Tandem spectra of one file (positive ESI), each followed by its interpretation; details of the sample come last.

{"id": 1, "prec_mz": 856.5795, "peakList": [[146.983, 25, "C4H4O4P+"], [164.007, 10, "C2H8NNaO4P+"], [164.993, 7, "C2H7NaO5P+"], [179.013, 8], [204.089, 8], [255.234, 13], [342.772, 6], [352.905, 8], [388.114, 8], [464.063, 7], [467.135, 7], [479.313, 6], [504.685, 6], [513.241, 6], [581.722, 8], [631.426, 7, "C32H65NaO8P+"], [651.530, 11], [673.513, 36], [674.519, 27, "C39H74NNaO4P+"], [675.525, 11], [795.600, 9], [797.501, 30, "C45H75NaO8P+ (loss of C3H9N)"], [798.505, 36, "C44H74NNaO8P+ (loss of C4H10)"], [799.576, 8], [853.564, 8], [853.604, 8], [854.561, 11], [856.575, 100, "C48H84NNaO8P+ (precursor)"]]}
-> Ion formula probably C48H84NNaO8P+. Confidence 0.58. RT = 682 s

{"id": 2, "prec_mz": 828.5534, "peakList": [[86.100, 7], [131.085, 5, "C10H11+"], [146.982, 17, "C2H5NaO4P+"], [184.073, 14], [234.147, 4], [255.162, 4], [340.873, 4], [369.301, 4, "C22H41O4+"], [422.881, 4], [478.325, 5], [489.072, 4], [623.493, 6], [624.510, 6], [640.421, 5], [645.483, 25], [646.486, 19], [649.520, 11], [711.025, 4], [769.479, 26, "C43H71NaO8P+ (loss of C3H9N)"], [770.508, 8], [771.475, 9], [772.480, 4], [773.525, 4], [808.230, 4], [825.386, 4], [826.050, 4], [826.578, 4], [828.549, 100, "C46H80NNaO8P+ (precursor)"]]}
-> Ion formula probably C46H80NNaO8P+. Likely class: Glycerophospholipids. Confidence 0.65. RT = 760 s

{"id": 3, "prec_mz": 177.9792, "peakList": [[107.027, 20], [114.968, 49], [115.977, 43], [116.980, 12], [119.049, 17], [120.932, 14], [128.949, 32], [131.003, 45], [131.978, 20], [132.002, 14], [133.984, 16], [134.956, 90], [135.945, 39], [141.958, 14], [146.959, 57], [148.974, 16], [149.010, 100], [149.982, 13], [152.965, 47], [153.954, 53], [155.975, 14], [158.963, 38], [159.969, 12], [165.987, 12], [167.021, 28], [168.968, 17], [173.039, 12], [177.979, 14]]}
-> Losses from the precursor: 2 H2O to 141.958. No confident formula. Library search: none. RT = 896 s

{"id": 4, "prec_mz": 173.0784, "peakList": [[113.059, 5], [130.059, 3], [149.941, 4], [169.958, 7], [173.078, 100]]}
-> Ion formula probably C6H14NaO4+. RT = 621 s

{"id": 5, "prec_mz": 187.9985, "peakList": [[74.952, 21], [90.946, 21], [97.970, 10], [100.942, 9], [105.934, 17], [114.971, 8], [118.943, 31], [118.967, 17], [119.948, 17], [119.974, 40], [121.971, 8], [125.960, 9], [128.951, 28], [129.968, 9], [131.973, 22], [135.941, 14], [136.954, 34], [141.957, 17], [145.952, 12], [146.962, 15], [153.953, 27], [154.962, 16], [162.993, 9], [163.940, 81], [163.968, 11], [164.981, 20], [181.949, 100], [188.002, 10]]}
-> Losses from the precursor: C3H6 to 145.952, C2H6O to 141.957. No confident formula. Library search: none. RT = 899 s

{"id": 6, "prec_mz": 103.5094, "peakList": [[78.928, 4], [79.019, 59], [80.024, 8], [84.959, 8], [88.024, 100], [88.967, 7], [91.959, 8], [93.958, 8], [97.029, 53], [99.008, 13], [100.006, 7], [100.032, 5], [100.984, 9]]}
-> No confident formula. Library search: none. RT = 900 s

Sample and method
Organism: Mus musculus
Acquired on: maXis
Dataset: CalTech murine model autism study
